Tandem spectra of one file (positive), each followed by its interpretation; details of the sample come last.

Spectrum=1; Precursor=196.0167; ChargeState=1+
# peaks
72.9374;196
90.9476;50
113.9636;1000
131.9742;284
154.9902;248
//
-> Likely inorganic or metal-containing ion. Observed at 141 s.

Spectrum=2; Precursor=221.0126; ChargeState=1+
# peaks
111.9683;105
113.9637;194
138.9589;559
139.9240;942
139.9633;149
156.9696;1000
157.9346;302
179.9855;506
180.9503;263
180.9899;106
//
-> Likely inorganic or metal-containing ion. Observed at 141 s.

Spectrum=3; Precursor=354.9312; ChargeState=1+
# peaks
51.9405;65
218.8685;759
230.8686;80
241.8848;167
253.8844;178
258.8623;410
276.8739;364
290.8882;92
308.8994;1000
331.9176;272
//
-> Likely inorganic or metal-containing ion. Observed at 141 s.

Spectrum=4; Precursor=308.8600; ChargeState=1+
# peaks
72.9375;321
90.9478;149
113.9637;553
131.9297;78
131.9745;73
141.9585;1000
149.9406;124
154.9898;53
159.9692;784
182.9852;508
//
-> Likely inorganic or metal-containing ion. Observed at 145 s.

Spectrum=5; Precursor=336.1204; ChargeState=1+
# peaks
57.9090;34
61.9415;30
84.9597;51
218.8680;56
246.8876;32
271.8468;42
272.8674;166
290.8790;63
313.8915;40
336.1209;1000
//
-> The ion is C18H19NNaO4+. This ion alone may not settle the call. Observed at 145 s.

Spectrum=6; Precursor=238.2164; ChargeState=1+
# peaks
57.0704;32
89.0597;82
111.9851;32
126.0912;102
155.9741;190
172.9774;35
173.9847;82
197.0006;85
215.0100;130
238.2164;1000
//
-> Tentative composition C15H28NO+. The call may need more than this one scan. Observed at 145 s.

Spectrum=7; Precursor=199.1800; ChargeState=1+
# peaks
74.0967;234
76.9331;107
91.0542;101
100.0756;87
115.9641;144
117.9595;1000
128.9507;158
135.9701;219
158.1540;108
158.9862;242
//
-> Tentative composition C11H23N2O+. Some main peaks are unassigned, so the spectrum may be mixed. Observed at 148 s.

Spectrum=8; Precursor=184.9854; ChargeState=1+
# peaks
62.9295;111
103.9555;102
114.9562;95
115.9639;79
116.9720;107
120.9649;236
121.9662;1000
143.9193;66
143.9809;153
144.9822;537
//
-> Likely inorganic or metal-containing ion. Observed at 148 s.

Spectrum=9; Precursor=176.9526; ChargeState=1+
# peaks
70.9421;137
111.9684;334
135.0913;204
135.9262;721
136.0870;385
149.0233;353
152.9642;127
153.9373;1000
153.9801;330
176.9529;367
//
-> No formula scored well. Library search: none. Observed at 149 s.

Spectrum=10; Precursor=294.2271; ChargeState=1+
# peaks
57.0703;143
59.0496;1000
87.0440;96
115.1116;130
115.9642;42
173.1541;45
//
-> Tentative composition C14H32NO5+. Observed at 149 s.
Peak formulas, by exact mass: 173.1541 C10H21O2+; 115.1116 C7H15O+; 87.0440 C4H7O2+; 59.0496 C3H7O+; 57.0703 C4H9+

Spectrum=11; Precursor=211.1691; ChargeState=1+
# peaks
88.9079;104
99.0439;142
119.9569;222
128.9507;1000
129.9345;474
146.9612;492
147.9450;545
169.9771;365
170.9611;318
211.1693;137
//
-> Tentative composition C13H23O2+. The call may need more than this one scan. Some main peaks are unassigned, so the spectrum may be mixed. Observed at 151 s.

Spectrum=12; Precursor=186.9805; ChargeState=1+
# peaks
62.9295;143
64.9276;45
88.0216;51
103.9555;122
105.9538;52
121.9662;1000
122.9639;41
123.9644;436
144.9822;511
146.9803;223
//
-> Likely inorganic or metal-containing ion. Observed at 152 s.

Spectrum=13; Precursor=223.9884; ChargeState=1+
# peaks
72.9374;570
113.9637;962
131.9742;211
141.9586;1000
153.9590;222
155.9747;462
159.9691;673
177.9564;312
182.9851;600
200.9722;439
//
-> Likely inorganic or metal-containing ion. Observed at 156 s.

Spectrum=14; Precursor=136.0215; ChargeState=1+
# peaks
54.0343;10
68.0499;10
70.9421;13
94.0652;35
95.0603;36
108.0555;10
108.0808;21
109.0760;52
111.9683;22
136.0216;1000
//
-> No formula scored well. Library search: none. Observed at 157 s.

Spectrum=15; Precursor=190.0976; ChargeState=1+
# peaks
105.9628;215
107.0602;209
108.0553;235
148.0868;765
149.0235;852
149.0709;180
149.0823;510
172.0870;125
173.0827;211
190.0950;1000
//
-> Precursor loses H2O to 172.0870, C2H2O to 148.0868. No formula scored well. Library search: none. Observed at 158 s.

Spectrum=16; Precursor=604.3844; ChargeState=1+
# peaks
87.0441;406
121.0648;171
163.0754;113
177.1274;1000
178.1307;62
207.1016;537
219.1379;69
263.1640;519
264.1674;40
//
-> [M+NH4]+ of C34H50O8, probably Cc1cc(CCC(=O)OCCOCCOCCOC(=O)CCc2cc(C)c(O)c(C(C)(C)C)c2)cc(C(C)(C)C)c1O. Likely class: Benzene and substituted derivatives. Observed at 158 s.
Structure candidates for C34H50O8 [M+NH4]+, most likely first: Cc1cc(CCC(=O)OCCOCCOCCOC(=O)CCc2cc(C)c(O)c(C(C)(C)C)c2)cc(C(C)(C)C)c1O 85%; not listed 15%
Peak formulas, by exact mass: 263.1640 C16H23O3+ (*CCOC(=O)CCc1cc(C)c(O)c(C(C)(C)C)c1); 219.1379 C14H19O2+ (*C(=O)CCc1cc(C)c(O)c(C(C)(C)C)c1); 207.1016 C12H15O3+; 177.1274 C12H17O+ (*Cc1cc(C)c(O)c(C(C)(C)C)c1); 163.0754 C10H11O2+; 121.0648 C8H9O+; 87.0441 C4H7O2+

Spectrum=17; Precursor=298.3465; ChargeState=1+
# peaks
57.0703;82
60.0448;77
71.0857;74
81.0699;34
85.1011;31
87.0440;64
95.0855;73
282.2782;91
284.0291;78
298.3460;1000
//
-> The ion is C20H44N+. A better scan would help confirm this. Observed at 160 s.

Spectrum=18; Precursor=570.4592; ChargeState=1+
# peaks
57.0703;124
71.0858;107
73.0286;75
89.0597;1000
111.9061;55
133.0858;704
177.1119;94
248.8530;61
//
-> [M+NH4]+ of C29H60O9; a weak lead is CCCCCCCCCCCCCOCCOCCOCCOCCOCCOCCOCCOCCO or something close to it. Likely class: Organooxygen compounds. Observed at 162 s.
Structure candidates for C29H60O9 [M+NH4]+, most likely first: CCCCCCCCCCCCCOCCOCCOCCOCCOCCOCCOCCOCCO 54%; CC(C)CCCCCCCCCCOCCOCCOCCOCCOCCOCCOCCOCCO 5%; CCCCCCCCCCCC(C)OCCOCCOCCOCCOCCOCCOCCOCCO 4%; not listed 37%
Peak formulas, by exact mass: 177.1119 C8H17O4+; 133.0858 C6H13O3+; 89.0597 C4H9O2+; 73.0286 C3H5O2+; 71.0858 C5H11+; 57.0703 C4H9+

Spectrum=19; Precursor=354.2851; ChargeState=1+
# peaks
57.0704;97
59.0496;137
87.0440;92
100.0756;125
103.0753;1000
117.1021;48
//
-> Likely formula C17H36O6 ([M+NH4]+, ion C17H40NO6+). Likely class: Organooxygen compounds. Observed at 163 s.
Structure candidates for C17H36O6 [M+NH4]+, most likely first: CCCCOCCOCCOCOCCOCCOCCCC 23%; not listed 77%
Peak formulas, by exact mass: 103.0753 C5H11O2+; 87.0440 C4H7O2+; 59.0496 C3H7O+; 57.0704 C4H9+

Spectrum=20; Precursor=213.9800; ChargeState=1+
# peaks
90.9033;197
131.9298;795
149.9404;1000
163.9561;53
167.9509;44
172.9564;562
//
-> Likely inorganic or metal-containing ion. Observed at 163 s.

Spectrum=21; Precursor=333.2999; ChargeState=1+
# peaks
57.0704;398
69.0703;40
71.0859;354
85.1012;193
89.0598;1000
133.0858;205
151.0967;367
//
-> [M+H]+ of C19H40O4; a weak lead is 2-[2-(2-tridecoxyethoxy)ethoxy]ethanol, CCCCCCCCCCCCCOCCOCCOCCO or something close to it. Likely class: Organooxygen compounds. Observed at 163 s.
Structure candidates for C19H40O4 [M+H]+, most likely first: 2-[2-(2-tridecoxyethoxy)ethoxy]ethanol, CCCCCCCCCCCCCOCCOCCOCCO 38%; 2-[2-[2-(11-methyldodecoxy)ethoxy]ethoxy]ethanol, CC(C)CCCCCCCCCCOCCOCCOCCO 4%; not listed 58%
Peak formulas, by exact mass: 151.0967 C6H15O4+; 85.1012 C6H13+; 71.0859 C5H11+; 69.0703 C5H9+; 57.0704 C4H9+

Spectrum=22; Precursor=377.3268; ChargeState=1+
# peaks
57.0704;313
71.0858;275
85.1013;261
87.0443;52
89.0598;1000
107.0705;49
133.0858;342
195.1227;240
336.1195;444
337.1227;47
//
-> [M+H]+ of C21H44O5; a weak lead is 2-[2-[2-(2-tridecoxyethoxy)ethoxy]ethoxy]ethanol, CCCCCCCCCCCCCOCCOCCOCCOCCO or something close to it. Likely class: Organooxygen compounds. Observed at 164 s.
Structure candidates for C21H44O5 [M+H]+, most likely first: 2-[2-[2-(2-tridecoxyethoxy)ethoxy]ethoxy]ethanol, CCCCCCCCCCCCCOCCOCCOCCOCCO 39%; not listed 61%
Peak formulas, by exact mass: 195.1227 C8H19O5+; 107.0705 C4H11O3+; 87.0443 C4H7O2+; 85.1013 C6H13+; 71.0858 C5H11+; 57.0704 C4H9+

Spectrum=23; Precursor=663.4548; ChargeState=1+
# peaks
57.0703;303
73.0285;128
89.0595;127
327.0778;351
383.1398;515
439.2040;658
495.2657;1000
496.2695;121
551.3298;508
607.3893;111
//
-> Likely Tris(2,4-di-tert-butylphenyl)phosphate, CC(C)(C)c1ccc(OP(=O)(Oc2ccc(C(C)(C)C)cc2C(C)(C)C)Oc2ccc(C(C)(C)C)cc2C(C)(C)C)c(C(C)(C)C)c1 or a close isomer (C42H63O4P, [M+H]+). Likely class: Organic phosphoric acids and derivatives. Observed at 164 s.
Structure candidates for C42H63O4P [M+H]+, most likely first: Tris(2,4-di-tert-butylphenyl)phosphate, CC(C)(C)c1ccc(OP(=O)(Oc2ccc(C(C)(C)C)cc2C(C)(C)C)Oc2ccc(C(C)(C)C)cc2C(C)(C)C)c(C(C)(C)C)c1 30%; tris(3,5-ditert-butylphenyl) phosphate, CC(C)(C)c1cc(OP(=O)(Oc2cc(C(C)(C)C)cc(C(C)(C)C)c2)Oc2cc(C(C)(C)C)cc(C(C)(C)C)c2)cc(C(C)(C)C)c1 5%; tris[2-(2,4,4-trimethylpentan-2-yl)phenyl] phosphate, CC(C)(C)CC(C)(C)c1ccccc1OP(=O)(Oc1ccccc1C(C)(C)CC(C)(C)C)Oc1ccccc1C(C)(C)CC(C)(C)C 5%; not listed 60%
Peak formulas, by exact mass: 607.3893 C38H56O4P+; 551.3298 C34H48O4P+; 495.2657 C30H40O4P+; 439.2040 C26H32O4P+; 383.1398 C22H24O4P+; 327.0778 C18H16O4P+; 57.0703 C4H9+

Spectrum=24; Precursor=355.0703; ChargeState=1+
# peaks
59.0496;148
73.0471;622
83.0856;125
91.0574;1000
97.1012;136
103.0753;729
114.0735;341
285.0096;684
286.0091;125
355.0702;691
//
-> No formula scored well. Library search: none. Observed at 166 s.

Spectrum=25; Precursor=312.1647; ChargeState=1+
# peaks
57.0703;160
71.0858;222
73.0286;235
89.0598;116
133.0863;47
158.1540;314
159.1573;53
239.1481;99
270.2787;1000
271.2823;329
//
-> No formula scored well. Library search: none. Observed at 166 s.

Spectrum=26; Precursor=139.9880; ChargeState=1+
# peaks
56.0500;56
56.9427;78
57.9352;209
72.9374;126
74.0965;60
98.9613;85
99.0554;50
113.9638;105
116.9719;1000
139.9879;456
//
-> Likely inorganic or metal-containing ion. Observed at 167 s.

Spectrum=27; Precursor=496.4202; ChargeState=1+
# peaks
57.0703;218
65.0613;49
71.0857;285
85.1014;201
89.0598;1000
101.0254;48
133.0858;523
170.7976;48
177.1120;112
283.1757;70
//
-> [M+NH4]+ of C26H54O7; a weak lead is 3,6,9,12,15,18-Hexaoxadotriacontan-1-ol, CCCCCCCCCCCCCCOCCOCCOCCOCCOCCOCCO or something close to it. Likely class: Organooxygen compounds. Observed at 168 s.
Structure candidates for C26H54O7 [M+NH4]+, most likely first: 3,6,9,12,15,18-Hexaoxadotriacontan-1-ol, CCCCCCCCCCCCCCOCCOCCOCCOCCOCCOCCO 47%; not listed 53%
Peak formulas, by exact mass: 283.1757 C12H27O7+; 85.1014 C6H13+; 71.0857 C5H11+; 57.0703 C4H9+

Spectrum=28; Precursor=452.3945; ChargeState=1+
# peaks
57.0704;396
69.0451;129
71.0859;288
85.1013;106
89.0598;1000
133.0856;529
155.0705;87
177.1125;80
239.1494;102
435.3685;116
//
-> [M+NH4]+ of C24H50O6; a weak lead is CCCCCCCCCCCCCCOCCOCCOCCOCCOCCO or something close to it. Likely class: Organooxygen compounds. Observed at 169 s.
Structure candidates for C24H50O6 [M+NH4]+, most likely first: CCCCCCCCCCCCCCOCCOCCOCCOCCOCCO 64%; not listed 36%
Peak formulas, by exact mass: 435.3685 C24H51O6+; 239.1494 C10H23O6+; 155.0705 C8H11O3+; 85.1013 C6H13+; 71.0859 C5H11+; 57.0704 C4H9+

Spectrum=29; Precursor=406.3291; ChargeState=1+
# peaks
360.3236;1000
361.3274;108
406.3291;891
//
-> Likely formula C23H45NO3 ([M+Na]+, ion C23H45NNaO3+). This ion alone may not settle the call. Observed at 169 s.
Peak formulas, by exact mass: 406.3291 C23H45NNaO3+ precursor; 360.3236 C22H43NNaO+

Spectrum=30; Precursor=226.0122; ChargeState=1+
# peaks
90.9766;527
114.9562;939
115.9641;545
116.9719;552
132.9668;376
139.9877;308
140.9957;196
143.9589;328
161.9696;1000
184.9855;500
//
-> Likely inorganic or metal-containing ion. Observed at 171 s.

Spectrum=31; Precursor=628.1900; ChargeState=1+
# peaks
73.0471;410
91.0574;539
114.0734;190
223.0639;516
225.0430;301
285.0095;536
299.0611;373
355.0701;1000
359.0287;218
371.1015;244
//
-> Likely siloxane background ion. Observed at 172 s.

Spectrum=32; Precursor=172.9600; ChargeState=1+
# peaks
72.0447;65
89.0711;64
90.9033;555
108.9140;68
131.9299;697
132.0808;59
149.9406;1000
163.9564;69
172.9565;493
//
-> Likely inorganic or metal-containing ion. Observed at 172 s.

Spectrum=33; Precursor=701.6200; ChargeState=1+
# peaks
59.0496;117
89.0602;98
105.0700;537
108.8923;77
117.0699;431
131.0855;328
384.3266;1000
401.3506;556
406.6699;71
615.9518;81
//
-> Tentative composition C44H81N2O4+. Observed at 174 s.
Structure candidates for C44H80N2O4 [M+H]+, most likely first: CCCCCCC(O)CCCCCCCCCCC(=O)NCc1cccc(CNC(=O)CCCCCCCCCCC(O)CCCCCC)c1 16%; CCCCCCC(O)CCCCCCCCCCC(=O)NCc1ccc(CNC(=O)CCCCCCCCCCC(O)CCCCCC)cc1 8%; CCC(O)CCCCCCCCCCCCCCC(=O)NCc1cccc(CNC(=O)CCCCCCCCCCCCCCC(O)CC)c1 3%; CCCC(O)CCCCCCCCCCCCCC(=O)NCc1cccc(CNC(=O)CCCCCCCCCCCCCC(O)CCC)c1 3%; not listed 70%
Peak formulas, by exact mass: 384.3266 C26H42NO+; 131.0855 C10H11+; 117.0699 C9H9+; 105.0700 C8H9+; 59.0496 C3H7O+

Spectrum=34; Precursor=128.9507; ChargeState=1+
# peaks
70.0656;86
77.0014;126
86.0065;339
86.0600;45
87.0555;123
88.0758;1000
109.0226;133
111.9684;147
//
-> No formula scored well. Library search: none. Observed at 175 s.

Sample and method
Acquired on: Q Exactive
Method: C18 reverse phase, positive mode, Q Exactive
Run type: blank
Study: ONR Primary - plasma
Accession: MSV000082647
